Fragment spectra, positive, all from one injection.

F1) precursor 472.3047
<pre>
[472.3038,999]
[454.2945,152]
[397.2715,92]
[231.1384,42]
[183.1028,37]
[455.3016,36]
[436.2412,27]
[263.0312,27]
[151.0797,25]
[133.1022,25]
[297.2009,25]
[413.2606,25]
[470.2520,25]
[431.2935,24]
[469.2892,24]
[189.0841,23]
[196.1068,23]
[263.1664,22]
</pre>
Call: Ion formula probably C26H43NNaO5+. A better scan would help confirm this. RT 5.4 min.

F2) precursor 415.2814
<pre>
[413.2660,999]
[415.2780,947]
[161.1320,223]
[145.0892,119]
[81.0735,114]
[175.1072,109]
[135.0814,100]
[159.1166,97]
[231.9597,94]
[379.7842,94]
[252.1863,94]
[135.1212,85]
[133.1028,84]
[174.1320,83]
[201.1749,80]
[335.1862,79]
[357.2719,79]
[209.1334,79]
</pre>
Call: Small ions: 161.1320 C12H17+, 159.1166 C12H15+. RT 5.6 min.

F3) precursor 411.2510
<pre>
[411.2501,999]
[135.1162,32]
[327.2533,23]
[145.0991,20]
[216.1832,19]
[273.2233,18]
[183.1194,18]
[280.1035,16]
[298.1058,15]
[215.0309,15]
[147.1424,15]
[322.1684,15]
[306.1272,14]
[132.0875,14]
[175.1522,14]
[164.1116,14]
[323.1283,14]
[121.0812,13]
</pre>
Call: Ion formula probably C24H36NaO4+. A better scan would help confirm this. RT 5.7 min.

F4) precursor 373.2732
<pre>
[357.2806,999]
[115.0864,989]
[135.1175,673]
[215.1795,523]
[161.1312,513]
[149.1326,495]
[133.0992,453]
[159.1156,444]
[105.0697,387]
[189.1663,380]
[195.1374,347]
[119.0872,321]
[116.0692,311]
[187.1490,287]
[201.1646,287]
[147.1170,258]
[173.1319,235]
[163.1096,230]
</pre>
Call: The ion is C24H37O3+. RT 5.4 min.

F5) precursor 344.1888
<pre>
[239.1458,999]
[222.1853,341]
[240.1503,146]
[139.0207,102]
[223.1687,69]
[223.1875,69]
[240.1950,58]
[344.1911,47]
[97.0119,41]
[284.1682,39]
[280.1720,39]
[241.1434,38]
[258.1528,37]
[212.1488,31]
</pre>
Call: Ion formula probably C17H30NO4S+. RT 5.1 min.
Annotated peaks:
  139.0207 C7H7OS+
  222.1853 C14H24NO+
  223.1687 C14H23O2+
  239.1458 C14H23OS+
  240.1950 C14H26NO2+
  344.1911 C17H30NO4S+ (precursor)

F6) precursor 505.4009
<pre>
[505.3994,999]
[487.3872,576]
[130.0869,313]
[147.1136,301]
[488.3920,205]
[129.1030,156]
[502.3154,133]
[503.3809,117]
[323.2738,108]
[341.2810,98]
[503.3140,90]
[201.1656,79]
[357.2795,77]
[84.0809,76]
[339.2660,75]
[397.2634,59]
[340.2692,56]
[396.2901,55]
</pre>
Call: Ion formula probably C30H53N2O4+. A better scan would help confirm this. RT 5.2 min.

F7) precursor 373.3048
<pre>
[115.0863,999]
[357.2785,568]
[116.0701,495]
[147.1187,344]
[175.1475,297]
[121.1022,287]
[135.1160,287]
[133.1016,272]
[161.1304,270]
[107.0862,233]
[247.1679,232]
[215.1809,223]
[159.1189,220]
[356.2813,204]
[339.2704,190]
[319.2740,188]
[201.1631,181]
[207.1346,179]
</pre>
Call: Ion formula probably C20H41N2O4+. A better scan would help confirm this. RT 5.4 min.
Annotated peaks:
  107.0862 C8H11+
  115.0863 C5H11N2O+
  116.0701 C5H10NO2+
  133.1016 C10H13+
  135.1160 C10H15+
  175.1475 C13H19+
  201.1631 C15H21+
  207.1346 C8H19N2O4+
  319.2740 C20H35N2O+

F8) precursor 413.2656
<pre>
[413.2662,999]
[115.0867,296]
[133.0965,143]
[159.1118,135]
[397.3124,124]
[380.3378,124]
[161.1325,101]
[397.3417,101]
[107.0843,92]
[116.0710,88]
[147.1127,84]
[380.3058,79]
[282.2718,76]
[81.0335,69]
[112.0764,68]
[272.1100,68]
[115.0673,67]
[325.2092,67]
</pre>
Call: Ion formula probably C24H38NaO4+. RT 5.4 min.

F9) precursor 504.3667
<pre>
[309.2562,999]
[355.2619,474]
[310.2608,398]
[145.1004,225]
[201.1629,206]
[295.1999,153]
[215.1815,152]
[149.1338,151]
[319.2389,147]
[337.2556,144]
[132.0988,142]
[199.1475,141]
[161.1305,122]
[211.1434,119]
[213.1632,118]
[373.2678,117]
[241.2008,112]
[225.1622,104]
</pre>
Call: The ion is C30H50NO5+. A better scan would help confirm this. RT 5.9 min.

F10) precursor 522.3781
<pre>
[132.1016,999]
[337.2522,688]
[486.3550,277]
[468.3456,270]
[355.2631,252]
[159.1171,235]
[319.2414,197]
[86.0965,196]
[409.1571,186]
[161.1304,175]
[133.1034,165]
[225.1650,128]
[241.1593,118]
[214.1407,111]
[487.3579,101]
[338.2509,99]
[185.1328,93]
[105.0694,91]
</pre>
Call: The ion is C30H52NO6+. A better scan would help confirm this. RT 5.3 min.

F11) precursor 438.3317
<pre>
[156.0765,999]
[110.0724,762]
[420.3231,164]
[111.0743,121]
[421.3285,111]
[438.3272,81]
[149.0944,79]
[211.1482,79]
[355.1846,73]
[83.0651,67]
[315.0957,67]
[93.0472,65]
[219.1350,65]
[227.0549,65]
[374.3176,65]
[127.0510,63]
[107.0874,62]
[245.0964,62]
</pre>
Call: C24H44N3O4+; most likely C24H43N3O4 as [M+H]+. No structure assigned. Likely class: Carboxylic acids and derivatives. RT 5.5 min.
Possible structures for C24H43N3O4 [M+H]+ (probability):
  CCCCCCCCCCCCCCCC(O)CC(=O)NC(Cc1cnc[nH]1)C(=O)O (in silico) (13%)
  CCCCCCCCCCCCCCCCC(O)C(=O)NC(Cc1cnc[nH]1)C(=O)O (in silico) (5%)
  other (82%)
Annotated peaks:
  127.0510 C5H7N2O2+
  156.0765 C6H10N3O2+
  211.1482 C16H19+
  374.3176 C23H40N3O+
  420.3231 C24H42N3O3+
  421.3285 C24H43N3O3+•

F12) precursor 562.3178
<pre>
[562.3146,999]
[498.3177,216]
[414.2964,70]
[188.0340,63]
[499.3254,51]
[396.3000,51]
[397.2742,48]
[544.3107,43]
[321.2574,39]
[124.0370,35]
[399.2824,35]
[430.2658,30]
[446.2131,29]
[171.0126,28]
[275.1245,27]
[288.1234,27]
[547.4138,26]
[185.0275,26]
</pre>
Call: Ion formula probably C29H49NNaO6S+. Likely class: Steroids and steroid derivatives. RT 5.1 min.
Annotated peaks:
  124.0370 C4H7NNaO2+
  185.0275 C8H9O3S+
  188.0340 C10H6NO3+
  275.1245 C14H20NaO4+
  321.2574 C19H38NaS+
  396.3000 C25H41NaO2+•
  414.2964 C24H41NNaO3+
  498.3177 C28H45NNaO5+
  499.3254 C28H46NNaO5+•
  562.3146 C29H49NNaO6S+ (precursor)

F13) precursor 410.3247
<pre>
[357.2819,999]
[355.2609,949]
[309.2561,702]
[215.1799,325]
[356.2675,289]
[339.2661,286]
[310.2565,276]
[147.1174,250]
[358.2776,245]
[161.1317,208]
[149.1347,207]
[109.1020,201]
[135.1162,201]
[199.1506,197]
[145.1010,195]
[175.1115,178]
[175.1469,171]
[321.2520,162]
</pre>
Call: Ion formula probably C24H44NO4+. RT 5.6 min.

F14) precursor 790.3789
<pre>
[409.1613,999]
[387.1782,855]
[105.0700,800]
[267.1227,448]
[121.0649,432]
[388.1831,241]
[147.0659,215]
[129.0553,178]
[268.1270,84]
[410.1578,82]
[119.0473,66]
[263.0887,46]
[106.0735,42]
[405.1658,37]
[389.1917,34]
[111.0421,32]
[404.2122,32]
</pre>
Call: Ion formula probably C44H56NO12+. This ion alone may not settle the call. RT 5.3 min.

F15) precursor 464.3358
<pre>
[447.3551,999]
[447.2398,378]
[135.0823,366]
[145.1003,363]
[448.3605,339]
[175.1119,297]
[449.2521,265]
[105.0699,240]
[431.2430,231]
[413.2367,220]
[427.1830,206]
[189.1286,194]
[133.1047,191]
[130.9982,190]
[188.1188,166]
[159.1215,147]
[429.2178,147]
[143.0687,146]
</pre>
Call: Ion formula probably C27H46NO5+. A better scan would help confirm this. Some main peaks are unassigned, so the spectrum may be mixed. RT 5.6 min.

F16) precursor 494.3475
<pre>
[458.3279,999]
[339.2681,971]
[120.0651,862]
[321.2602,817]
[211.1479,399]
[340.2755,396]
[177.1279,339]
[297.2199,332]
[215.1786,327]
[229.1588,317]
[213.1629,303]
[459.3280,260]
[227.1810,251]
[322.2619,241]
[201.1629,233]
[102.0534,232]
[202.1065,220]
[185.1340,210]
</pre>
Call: Thr-DCA, CC(O)C(NC(=O)CCC(C)C1CCC2C3CCC4CC(O)CCC4(C)C3CC(O)C12C)C(=O)O or a close isomer (C28H47NO6, [M+H]+). RT 5.4 min.

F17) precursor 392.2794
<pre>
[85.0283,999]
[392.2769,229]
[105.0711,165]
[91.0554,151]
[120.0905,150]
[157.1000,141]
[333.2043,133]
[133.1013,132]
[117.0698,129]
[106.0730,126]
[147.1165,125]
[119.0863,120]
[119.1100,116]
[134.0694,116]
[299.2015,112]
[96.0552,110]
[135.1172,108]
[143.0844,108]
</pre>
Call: The ion is C23H38NO4+. RT 5.8 min.

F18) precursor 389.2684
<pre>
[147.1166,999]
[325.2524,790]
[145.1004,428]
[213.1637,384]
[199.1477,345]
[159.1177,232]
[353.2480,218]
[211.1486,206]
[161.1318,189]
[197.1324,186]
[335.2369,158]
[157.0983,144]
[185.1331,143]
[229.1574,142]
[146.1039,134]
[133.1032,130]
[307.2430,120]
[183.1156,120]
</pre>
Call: Tentatively 3,12-Diketocholanic acid, CC(CCC(=O)O)C1CCC2C3CCC4CC(=O)CCC4(C)C3CC(=O)C12C (C24H36O4, [M+H]+). RT 5.7 min.
Possible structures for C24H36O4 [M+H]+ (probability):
  3,12-Diketocholanic acid, CC(CCC(=O)O)C1CCC2C3CCC4CC(=O)CCC4(C)C3CC(=O)C12C (67%)
  7,12-Dioxo-5beta-cholan-24-oic acid, CC(CCC(=O)O)C1CCC2C3C(=O)CC4CCCCC4(C)C3CC(=O)C12C (3%)
  other (30%)
Annotated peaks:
  145.1004 C11H13+
  147.1166 C11H15+
  159.1177 C12H15+
  161.1318 C12H17+
  185.1331 C14H17+
  197.1324 C15H17+
  199.1477 C15H19+
  211.1486 C16H19+
  213.1637 C16H21+
  307.2430 C23H31+
  325.2524 C23H33O+
  335.2369 C24H31O+
  353.2480 C24H33O2+

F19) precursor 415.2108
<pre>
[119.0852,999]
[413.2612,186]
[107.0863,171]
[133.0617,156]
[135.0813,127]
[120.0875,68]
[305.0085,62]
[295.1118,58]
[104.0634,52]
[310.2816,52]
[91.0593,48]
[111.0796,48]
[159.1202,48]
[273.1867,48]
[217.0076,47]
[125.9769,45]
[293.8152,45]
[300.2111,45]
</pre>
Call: Ion formula probably C24H31O6+. RT 5.8 min.
Annotated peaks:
  107.0863 C8H11+
  111.0796 C7H11O+
  119.0852 C9H11+
  135.0813 C9H11O+

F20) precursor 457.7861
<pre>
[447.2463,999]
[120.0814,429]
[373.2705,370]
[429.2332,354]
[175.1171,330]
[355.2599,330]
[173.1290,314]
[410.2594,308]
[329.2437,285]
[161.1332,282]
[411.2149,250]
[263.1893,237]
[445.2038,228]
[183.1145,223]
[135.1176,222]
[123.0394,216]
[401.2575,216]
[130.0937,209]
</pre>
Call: Small ions: 173.1290 C8H17N2O2+. RT 5.0 min.

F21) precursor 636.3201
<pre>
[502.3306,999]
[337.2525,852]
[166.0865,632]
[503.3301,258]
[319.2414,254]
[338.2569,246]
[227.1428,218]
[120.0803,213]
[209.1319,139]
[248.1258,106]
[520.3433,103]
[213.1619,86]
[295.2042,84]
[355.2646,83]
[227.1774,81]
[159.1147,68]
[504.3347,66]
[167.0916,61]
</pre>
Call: C33H50NO9S+; most likely C33H49NO9S as [M+H]+. No structure assigned. Likely class: Steroids and steroid derivatives. RT 5.1 min.
Possible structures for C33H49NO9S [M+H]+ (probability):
  CC(CCC(=O)NC(Cc1ccccc1)C(=O)O)C1CCC2C3C(O)CC4CC(OS(=O)(=O)O)CCC4(C)C3CC(O)C12C (in silico) (16%)
  CC(CCC(=O)NC(Cc1ccccc1)C(=O)O)C1CCC2C3C(O)CC4CC(O)CCC4(C)C3CC(OS(=O)(=O)O)C12C (in silico) (6%)
  other (78%)
Annotated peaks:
  120.0803 C8H10N+
  166.0865 C9H12NO2+
  209.1319 C16H17+
  227.1428 C16H19O+
  319.2414 C24H31+
  337.2525 C24H33O+
  520.3433 C30H50NO4S+

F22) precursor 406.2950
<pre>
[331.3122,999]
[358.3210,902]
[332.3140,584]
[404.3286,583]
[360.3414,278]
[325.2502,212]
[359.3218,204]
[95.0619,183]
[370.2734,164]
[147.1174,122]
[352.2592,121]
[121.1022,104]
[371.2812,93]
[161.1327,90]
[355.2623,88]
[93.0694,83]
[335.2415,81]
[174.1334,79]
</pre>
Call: Ion formula probably C24H40NO4+. A better scan would help confirm this. Some main peaks are unassigned, so the spectrum may be mixed. RT 5.7 min.

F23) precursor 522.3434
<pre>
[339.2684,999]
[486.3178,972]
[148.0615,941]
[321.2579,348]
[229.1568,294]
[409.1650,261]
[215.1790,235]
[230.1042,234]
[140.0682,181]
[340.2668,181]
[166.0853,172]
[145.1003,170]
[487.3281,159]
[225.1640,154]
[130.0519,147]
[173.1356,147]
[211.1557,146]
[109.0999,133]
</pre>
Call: [M+H]+ of C29H47NO7; a weak lead is Glu-DCA, CC(CCC(=O)NC(CCC(=O)O)C(=O)O)C1CCC2C3CCC4CC(O)CCC4(C)C3CC(O)C12C or something close to it. RT 5.3 min.

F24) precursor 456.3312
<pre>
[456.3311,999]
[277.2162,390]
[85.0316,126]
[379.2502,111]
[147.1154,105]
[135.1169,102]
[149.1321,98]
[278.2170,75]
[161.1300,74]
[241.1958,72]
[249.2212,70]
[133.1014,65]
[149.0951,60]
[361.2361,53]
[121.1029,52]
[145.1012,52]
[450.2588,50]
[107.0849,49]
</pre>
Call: Ion formula probably C25H46NO6+. RT 5.4 min.
Annotated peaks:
  107.0849 C8H11+
  133.1014 C10H13+
  135.1169 C10H15+
  145.1012 C11H13+
  149.0951 C10H13O+
  149.1321 C11H17+
  241.1958 C18H25+
  249.2212 C17H29O+
  277.2162 C18H29O2+
  361.2361 C22H33O4+
  456.3311 C25H46NO6+ (precursor)

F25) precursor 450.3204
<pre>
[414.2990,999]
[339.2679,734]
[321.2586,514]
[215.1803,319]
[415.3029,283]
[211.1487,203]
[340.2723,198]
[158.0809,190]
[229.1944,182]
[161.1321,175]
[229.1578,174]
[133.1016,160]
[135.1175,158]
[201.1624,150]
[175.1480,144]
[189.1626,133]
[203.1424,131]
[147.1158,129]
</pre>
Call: [M+H]+ of C26H43NO5, probably Glycoursodeoxycholic acid, CC(CCC(=O)NCC(=O)O)C1CCC2C3C(O)CC4CC(O)CCC4(C)C3CCC12C. Likely class: Steroids and steroid derivatives. RT 5.4 min.
Possible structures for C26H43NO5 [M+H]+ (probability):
  Glycoursodeoxycholic acid, CC(CCC(=O)NCC(=O)O)C1CCC2C3C(O)CC4CC(O)CCC4(C)C3CCC12C (81%)
  glycodeoxycholic acid, CC(CCC(=O)NCC(=O)O)C1CCC2C3CCC4CC(O)CCC4(C)C3CC(O)C12C (3%)
  other (16%)
Annotated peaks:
  133.1016 C10H13+
  135.1175 C10H15+
  147.1158 C11H15+
  158.0809 C7H12NO3+ (*C(C)CCC(=O)NCC(=O)O)
  161.1321 C12H17+
  175.1480 C13H19+
  203.1424 C14H19O+
  211.1487 C16H19+
  215.1803 C16H23+
  229.1578 C16H21O+
  229.1944 C17H25+
  321.2586 C24H33+
  339.2679 C24H35O+
  414.2990 C26H40NO3+

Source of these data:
Species: Mus musculus
Acquired on: impact
Material: caecum tissue
Health: healthy
Method: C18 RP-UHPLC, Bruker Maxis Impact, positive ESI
Extract: methanol-water (1:1)
Dataset: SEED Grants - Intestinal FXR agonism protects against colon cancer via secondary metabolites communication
